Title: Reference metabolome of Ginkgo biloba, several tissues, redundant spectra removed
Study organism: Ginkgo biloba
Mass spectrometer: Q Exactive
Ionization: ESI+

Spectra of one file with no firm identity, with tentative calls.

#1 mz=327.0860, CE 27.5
{327.0855 : 24 <precursor>, 299.0912 : 76 <C17H15O5+ (CO lost)>, 243.1008 : 37, 239.0703 : 29 <C15H11O3+ (C3H4O3 lost)>, 211.0753 : 37 <C14H11O2+ (C4H4O4 lost)>, 196.0523 : 13 <C13H8O2+•>, 183.0804 : 25 <C13H11O+ (C5H4O5 lost)>, 168.0573 : 16 <C12H8O+•>, 140.0109 : 12 <C6H4O4+•>, 98.9846 : 100}
Call: Tentative composition C18H15O6+. Confidence 0.81.

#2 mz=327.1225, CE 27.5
{309.1133 : 12 <C19H17O4+ (H2O lost)>, 291.1016 : 32 <C19H15O3+ (2 H2O lost)>, 259.0755 : 13 <C18H11O2+ (CH8O3 lost)>, 247.0757 : 12 <C17H11O2+ (C2H8O3 lost)>, 231.0803 : 18 <C17H11O+ (C2H8O4 lost)>, 219.0809 : 10 <C16H11O+ (C3H8O4 lost)>, 131.0492 : 27 <C9H7O+ (C10H12O4 lost)>, 107.0495 : 43 <C7H7O+>, 98.9846 : 100, 55.0186 : 18 <C3H3O+>}
Call: Composition C19H19O5+; not identified further. Confidence 0.98.

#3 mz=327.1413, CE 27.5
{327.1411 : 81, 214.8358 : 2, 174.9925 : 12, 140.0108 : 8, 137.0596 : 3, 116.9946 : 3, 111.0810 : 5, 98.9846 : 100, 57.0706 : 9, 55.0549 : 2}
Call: Tentative formulas, best first: C14H24NaO7+ (score 0.48, explains 59%). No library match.

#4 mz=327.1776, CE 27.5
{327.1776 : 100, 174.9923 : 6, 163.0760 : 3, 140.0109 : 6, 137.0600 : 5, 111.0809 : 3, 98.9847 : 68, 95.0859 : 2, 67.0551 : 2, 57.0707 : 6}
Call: Tentative formulas, best first: C15H28NaO6+ (score 0.14, explains 77%). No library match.

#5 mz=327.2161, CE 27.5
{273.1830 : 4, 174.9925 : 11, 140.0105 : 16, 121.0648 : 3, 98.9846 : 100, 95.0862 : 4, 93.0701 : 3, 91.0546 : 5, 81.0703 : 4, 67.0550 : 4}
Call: Tentative composition C18H31O5+. This spectrum alone may not be enough to confirm it. Much of the strong signal is not assigned to this ion.

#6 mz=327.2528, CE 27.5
{327.2533 : 36 <precursor>, 109.1015 : 14 <C8H13+>, 98.9846 : 100, 95.0860 : 36 <C7H11+>, 83.0860 : 22 <C6H11+>, 81.0705 : 48 <C6H9+>, 69.0705 : 36 <C5H9+>, 67.0550 : 40 <C5H7+>, 57.0342 : 16 <C3H5O+>, 55.0550 : 27 <C4H7+>}
Call: Composition C19H35O4+; not identified further. Confidence 0.99.

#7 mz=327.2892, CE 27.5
{327.2890 : 14 <precursor>, 98.9846 : 100, 97.1016 : 17 <C7H13+>, 95.0860 : 27 <C7H11+>, 83.0861 : 17 <C6H11+>, 81.0705 : 22 <C6H9+>, 71.0862 : 19 <C5H11+>, 69.0706 : 21 <C5H9+>, 67.0549 : 13 <C5H7+>, 57.0707 : 28 <C4H9+>}
Call: C20H39O3+; most likely C20H38O3 as [M+H]+. No structure assigned. Confidence 0.85.

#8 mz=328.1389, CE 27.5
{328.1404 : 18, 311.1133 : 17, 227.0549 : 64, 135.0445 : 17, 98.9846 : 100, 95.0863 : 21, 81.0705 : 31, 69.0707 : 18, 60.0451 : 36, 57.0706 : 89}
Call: Losses from the precursor: NH3 to 311.1133. No formula scored well. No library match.

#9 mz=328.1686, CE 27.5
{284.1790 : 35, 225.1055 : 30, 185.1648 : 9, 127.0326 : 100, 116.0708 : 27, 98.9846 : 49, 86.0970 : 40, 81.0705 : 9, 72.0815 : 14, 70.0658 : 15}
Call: Losses from the precursor: CO2 to 284.1790. Fragments with one fitting formula: 116.0708 C5H10NO2+, 86.0970 C5H12N+, 81.0705 C6H9+. Commonly read as 86.0970 (leucine or isoleucine immonium), though other structures fit. No formula scored well. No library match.

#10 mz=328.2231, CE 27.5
{284.1795 : 20, 225.1055 : 16, 213.1600 : 19 <C11H21N2O2+ (C5H9NO2 lost)>, 185.1648 : 32 <C10H21N2O+ (C6H9NO3 lost)>, 127.0326 : 54, 116.0709 : 100 <C5H10NO2+>, 98.9846 : 40, 86.0969 : 68 <C5H12N+>, 72.0815 : 85 <C4H10N+>, 70.0659 : 45 <C4H8N+>}
Call: [M+H]+ of C16H29N3O4; a weak lead is Leu-Val-Pro, CC(C)CC(N)C(=O)NC(C(=O)N1CCCC1C(=O)O)C(C)C or something close to it. Likely class: Carboxylic acids and derivatives. Confidence 0.52.
Structure candidates for C16H29N3O4 [M+H]+, most likely first: Ile-Val-Pro, CCC(C)C(N)C(=O)NC(C(=O)N1CCCC1C(=O)O)C(C)C, p=10%; Val-Ile-Pro, CCC(C)C(NC(=O)C(N)C(C)C)C(=O)N1CCCC1C(=O)O, p=8%; Leu-Val-Pro, CC(C)CC(N)C(=O)NC(C(=O)N1CCCC1C(=O)O)C(C)C, p=6%; Val-Leu-Pro, CC(C)CC(NC(=O)C(N)C(C)C)C(=O)N1CCCC1C(=O)O, p=4%; none of these, p=72%

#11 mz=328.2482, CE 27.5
{119.0857 : 15 <C9H11+>, 105.0702 : 16 <C8H9+>, 98.9846 : 100, 95.0860 : 21 <C7H11+>, 93.0704 : 23 <C7H9+>, 91.0548 : 20 <C7H7+>, 81.0705 : 47 <C6H9+>, 79.0548 : 20 <C6H7+>, 69.0707 : 29 <C5H9+>, 67.0550 : 32 <C5H7+>}
Call: C18H34NO4+; most likely C18H30O4 as [M+NH4]+. No structure assigned. Confidence 0.88.

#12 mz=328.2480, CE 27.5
{275.1999 : 23, 105.0701 : 28 <C8H9+>, 98.9846 : 100, 95.0860 : 39 <C7H11+>, 93.0703 : 32 <C7H9+>, 91.0545 : 32 <C7H7+>, 81.0705 : 70 <C6H9+>, 79.0547 : 26 <C6H7+>, 69.0706 : 38 <C5H9+>, 67.0549 : 56 <C5H7+>}
Call: C18H34NO4+; most likely C18H30O4 as [M+NH4]+. No structure assigned. Confidence 0.81.

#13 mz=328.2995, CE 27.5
{328.2989 : 100 <precursor>, 146.0974 : 16 <C10H12N+ (C13H26 lost)>, 134.0966 : 32 <C9H12N+ (C14H26 lost)>, 133.0886 : 10, 132.0809 : 60 <C9H10N+ (C14H28 lost)>, 106.0656 : 25 <C7H8N+>, 98.9845 : 29, 91.0546 : 17 <C7H7+>, 69.0706 : 8 <C5H9+>, 55.0550 : 9 <C4H7+>}
Call: Tentative composition C23H38N+. Confidence 0.72.

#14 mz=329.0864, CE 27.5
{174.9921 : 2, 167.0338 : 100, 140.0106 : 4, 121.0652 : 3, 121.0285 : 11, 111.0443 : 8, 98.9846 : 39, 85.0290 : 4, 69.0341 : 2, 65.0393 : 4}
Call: Losses from the precursor: C6H10O5 to 167.0338. Fragments with one fitting formula: 111.0443 C6H7O2+. No formula scored well. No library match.

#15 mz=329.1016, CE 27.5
{329.1017 : 52 <precursor>, 273.1124 : 30 <C16H17O4+ (C2O2 lost)>, 269.0806 : 8 <C16H13O4+ (C2H4O2 lost)>, 255.0653 : 10 <C15H11O4+ (C3H6O2 lost)>, 205.0497 : 17 <C11H9O4+ (C7H8O2 lost)>, 197.0598 : 10 <C13H9O2+ (C5H8O4 lost)>, 151.0389 : 45 <C8H7O3+ (C10H10O3 lost)>, 140.0109 : 11 <C6H4O4+•>, 137.0597 : 13 <C8H9O2+ (C10H8O4 lost)>, 98.9846 : 100}
Call: C18H17O6+; most likely C18H16O6 as [M+H]+. No structure assigned. Confidence 0.71.
Structure candidates for C18H16O6 [M+H]+, most likely first: 3-(3,4-dimethoxyphenyl)-4-hydroxy-7-methoxychromen-2-one, COc1ccc2c(O)c(-c3ccc(OC)c(OC)c3)c(=O)oc2c1, p=21%; none of these, p=79%

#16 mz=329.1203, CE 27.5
{329.1202 : 83 <precursor>, 203.0530 : 7 <C6H12NaO6+ (C7H10O2 lost)>, 176.9896 : 3, 174.9916 : 6, 167.1064 : 7 <C10H15O2+ (C3H7NaO6 lost)>, 167.0677 : 5 <C7H12NaO3+ (C6H10O5 lost)>, 149.0577 : 4, 140.0107 : 8, 119.0854 : 6 <C9H11+>, 98.9845 : 100}
Call: Tentative composition C13H22NaO8+. Confidence 0.68.

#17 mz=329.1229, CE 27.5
{311.1120 : 26 <C15H19O7+ (H2O lost)>, 293.1016 : 34 <C15H17O6+ (2 H2O lost)>, 209.0445 : 7 <C10H9O5+ (C5H12O3 lost)>, 137.0600 : 7 <C8H9O2+ (C7H12O6 lost)>, 127.0752 : 15 <C7H11O2+>, 111.0804 : 17 <C7H11O+>, 109.0650 : 7 <C7H9O+>, 98.9846 : 31, 95.0496 : 9 <C6H7O+>, 57.0707 : 100 <C4H9+>}
Call: Tentative composition C15H21O8+. Confidence 0.73.
Structure candidates for C15H20O8 [M+H]+, most likely first: Anisatin, CC1CC(O)C2(O)C13CC(OC(=O)C3O)C(C)(O)C21COC1=O, p=12%; CC1CC(O)C2(O)C13CC(OC(=O)C3O)C1(O)C(=O)OCC12C, p=4%; none of these, p=84%

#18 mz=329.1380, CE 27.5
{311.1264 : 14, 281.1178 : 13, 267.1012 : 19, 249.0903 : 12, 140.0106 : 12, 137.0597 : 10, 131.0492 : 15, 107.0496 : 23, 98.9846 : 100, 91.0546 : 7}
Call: Tentative composition C19H21O5+.

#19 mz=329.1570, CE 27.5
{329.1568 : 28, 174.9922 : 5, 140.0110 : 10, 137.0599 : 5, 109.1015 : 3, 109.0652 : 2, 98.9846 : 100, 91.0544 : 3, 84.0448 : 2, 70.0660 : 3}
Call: Tentative formulas, best first: C14H26NaO7+ (score 0.46, explains 62%). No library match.

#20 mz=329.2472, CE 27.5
{329.2477 : 48 <precursor>, 147.0804 : 70 <C10H11O+ (C12H22O lost)>, 145.0646 : 41 <C10H9O+ (C12H24O lost)>, 133.0649 : 65 <C9H9O+ (C13H24O lost)>, 107.0495 : 42 <C7H7O+>, 98.9846 : 100, 95.0860 : 42 <C7H11+>, 69.0705 : 50 <C5H9+>, 67.0548 : 39 <C5H7+>, 55.0550 : 38 <C4H7+>}
Call: Composition C22H33O2+; not identified further. Confidence 1.00.

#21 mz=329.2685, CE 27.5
{219.2104 : 71 <C16H27+ (C3H10O4 lost)>, 135.1170 : 65 <C10H15+ (C9H22O4 lost)>, 121.1015 : 79 <C9H13+>, 98.9845 : 100, 95.0862 : 59 <C7H11+>, 93.0703 : 65 <C7H9+>, 83.0862 : 77 <C6H11+>, 81.0705 : 99 <C6H9+>, 69.0706 : 96 <C5H9+>, 67.0550 : 85 <C5H7+>}
Call: Composition C19H37O4+; not identified further. Confidence 1.00.

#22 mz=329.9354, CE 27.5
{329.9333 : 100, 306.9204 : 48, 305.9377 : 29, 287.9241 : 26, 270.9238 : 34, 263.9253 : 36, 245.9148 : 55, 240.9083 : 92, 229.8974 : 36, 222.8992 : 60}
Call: Likely inorganic or metal-containing ion. Confidence 0.65.

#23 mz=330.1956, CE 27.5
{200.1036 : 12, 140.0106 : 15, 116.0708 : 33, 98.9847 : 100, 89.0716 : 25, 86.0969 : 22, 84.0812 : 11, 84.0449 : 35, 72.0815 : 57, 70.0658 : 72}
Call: Fragments with one fitting formula: 116.0708 C5H10NO2+, 89.0716 C3H9N2O+, 86.0969 C5H12N+, 84.0812 C5H10N+, 84.0449 C4H6NO+. Commonly read as 86.0969 (leucine or isoleucine immonium), 84.0449 (glutamate or glutamine fragment), though other structures fit. No formula scored well. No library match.

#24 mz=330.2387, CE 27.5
{217.1552 : 5 <C10H21N2O3+ (C6H11NO lost)>, 213.1596 : 21 <C11H21N2O2+ (C5H11NO2 lost)>, 185.1649 : 34 <C10H21N2O+ (C6H11NO3 lost)>, 140.0107 : 2, 98.9846 : 28, 86.0970 : 100 <C5H12N+>, 72.0815 : 54 <C4H10N+>, 70.0657 : 4, 69.0706 : 9 <C5H9+>, 55.0550 : 3}
Call: [M+H]+ of C16H31N3O4; a weak lead is Ile-Val-Val, CCC(C)C(N)C(=O)NC(C(=O)NC(C(=O)O)C(C)C)C(C)C or something close to it. Confidence 0.67.
Structure candidates for C16H31N3O4 [M+H]+, most likely first: Ile-Val-Val, CCC(C)C(N)C(=O)NC(C(=O)NC(C(=O)O)C(C)C)C(C)C, p=67%; Leu-Val-Val, CC(C)CC(N)C(=O)NC(C(=O)NC(C(=O)O)C(C)C)C(C)C, p=6%; none of these, p=27%

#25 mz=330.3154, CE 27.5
{330.3144 : 21 <precursor>, 120.0811 : 3, 106.0655 : 100 <C7H8N+>, 98.9844 : 2, 94.0658 : 5 <C6H8N+>, 79.0549 : 2, 69.0707 : 3, 60.0451 : 2, 57.0707 : 2, 55.0549 : 4}
Call: C23H40N+; most likely C23H39N as [M+H]+. No structure assigned. Confidence 0.80.

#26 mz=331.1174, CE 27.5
{313.1061 : 17, 181.0495 : 100 <C9H9O4+ (C9H10O2 lost)>, 163.0755 : 15 <C10H11O2+ (C8H8O4 lost)>, 137.0597 : 79 <C8H9O2+ (C10H10O4 lost)>, 131.0491 : 10 <C9H7O+>, 107.0499 : 7 <C7H7O+>, 103.0550 : 7 <C8H7+>, 98.9846 : 17, 91.0550 : 8 <C7H7+>, 79.0551 : 8 <C6H7+>}
Call: C18H19O6+; most likely C18H18O6 as [M+H]+. No structure assigned. Confidence 0.89.

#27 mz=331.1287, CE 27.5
{331.1286 : 100 <precursor>, 313.1173 : 20, 285.1239 : 13 <C16H17N2O3+ (CH2O2 lost)>, 271.1081 : 10 <C15H15N2O3+ (C2H4O2 lost)>, 257.0909 : 10, 229.0975 : 15 <C13H13N2O2+ (C4H6O3 lost)>, 215.0805 : 16, 189.0661 : 14 <C10H9N2O2+ (C7H10O3 lost)>, 162.0551 : 10 <C9H8NO2+ (C8H11NO3 lost)>, 98.9845 : 32}
Call: Tentative composition C17H19N2O5+. Confidence 0.58.

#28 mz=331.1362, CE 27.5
{331.1361 : 100 <precursor>, 203.0527 : 12 <C6H12NaO6+ (C7H12O2 lost)>, 185.0422 : 5 <C6H10NaO5+ (C7H14O3 lost)>, 181.0496 : 10 <C9H9O4+ (C4H15NaO4 lost)>, 169.0838 : 10 <C7H14NaO3+ (C6H10O5 lost)>, 163.0753 : 19 <C10H11O2+ (C3H13NaO6 lost)>, 137.0595 : 41 <C8H9O2+ (C5H15NaO6 lost)>, 131.0493 : 8 <C9H7O+>, 98.9846 : 57, 85.0288 : 6 <C4H5O2+>}
Call: Tentative composition C13H24NaO8+. Confidence 0.61.

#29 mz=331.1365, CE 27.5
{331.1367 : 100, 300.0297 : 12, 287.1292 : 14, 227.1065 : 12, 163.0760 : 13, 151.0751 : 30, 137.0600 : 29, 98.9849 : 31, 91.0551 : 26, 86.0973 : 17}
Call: Fragments with one fitting formula: 137.0600 C8H9O2+. No formula scored well. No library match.

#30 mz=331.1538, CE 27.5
{287.1274 : 35 <C17H19O4+ (C2H4O lost)>, 195.0800 : 29 <C14H11O+ (C5H12O4 lost)>, 189.0911 : 30 <C12H13O2+ (C7H10O3 lost)>, 163.0751 : 29 <C10H11O2+ (C9H12O3 lost)>, 151.0753 : 95 <C9H11O2+ (C10H12O3 lost)>, 137.0597 : 100 <C8H9O2+ (C11H14O3 lost)>, 129.0700 : 23 <C10H9+>, 98.9846 : 41, 91.0547 : 39 <C7H7+>, 81.0705 : 38 <C6H9+>}
Call: C19H23O5+; most likely C19H22O5 as [M+H]+. No structure assigned. Confidence 0.85.

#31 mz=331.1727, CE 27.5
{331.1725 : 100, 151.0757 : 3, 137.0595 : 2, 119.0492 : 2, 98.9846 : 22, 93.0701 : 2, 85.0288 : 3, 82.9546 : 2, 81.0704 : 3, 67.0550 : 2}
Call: Tentative formulas, best first: C14H28NaO7+ (score 0.53, explains 85%). Top candidate: [M+Na]+ of C14H28O7. If C14H28NaO7+: main product ions: 151.0757 C9H11O2+, 137.0595 C8H9O2+, 119.0492 C8H7O+, 93.0701 C7H9+, 85.0288 C4H5O2+, 81.0704 C6H9+, 67.0550 C5H7+. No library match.

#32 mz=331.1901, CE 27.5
{331.1899 : 100 <precursor>, 313.2724 : 11, 98.9845 : 95, 95.0863 : 15 <C7H11+>, 85.0653 : 18 <C5H9O+>, 81.0704 : 14 <C6H9+>, 81.0340 : 22 <C5H5O+>, 71.0861 : 23 <C5H11+>, 69.0703 : 12 <C5H9+>, 57.0707 : 61 <C4H9+>}
Call: Tentative composition C20H27O4+. Confidence 0.81.

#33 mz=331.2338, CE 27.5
{331.2335 : 16 <precursor>, 147.0762 : 14 <C5H11N2O3+ (C10H20N2O lost)>, 136.0619 : 8, 130.0499 : 11 <C5H8NO3+>, 129.1024 : 60 <C6H13N2O+>, 98.9845 : 15, 86.0970 : 27 <C5H12N+>, 84.0813 : 100 <C5H10N+>, 84.0450 : 9 <C4H6NO+>, 72.0815 : 25 <C4H10N+>}
Call: [M+H]+ of C15H30N4O4; a weak lead is Lys-Ala-Leu, CC(C)CC(NC(=O)C(C)NC(=O)C(N)CCCCN)C(=O)O or something close to it. Likely class: Polypeptides. Confidence 0.52.
Structure candidates for C15H30N4O4 [M+H]+, most likely first: Lys-Ala-Ile, CCC(C)C(NC(=O)C(C)NC(=O)C(N)CCCCN)C(=O)O, p=30%; Lys-Ala-Leu, CC(C)CC(NC(=O)C(C)NC(=O)C(N)CCCCN)C(=O)O, p=12%; Lys-Ile-Ala, CCC(C)C(NC(=O)C(N)CCCCN)C(=O)NC(C)C(=O)O, p=5%; none of these, p=53%

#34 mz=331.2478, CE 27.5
{295.2264 : 69 <C18H31O3+ (2 H2O lost)>, 277.2155 : 72 <C18H29O2+ (3 H2O lost)>, 121.1011 : 45 <C9H13+>, 98.9846 : 100, 95.0861 : 55 <C7H11+>, 93.0703 : 61 <C7H9+>, 81.0704 : 77 <C6H9+>, 79.0548 : 52 <C6H7+>, 69.0706 : 65 <C5H9+>, 67.0549 : 63 <C5H7+>}
Call: C18H35O5+; most likely C18H34O5 as [M+H]+. No structure assigned. Confidence 0.83.
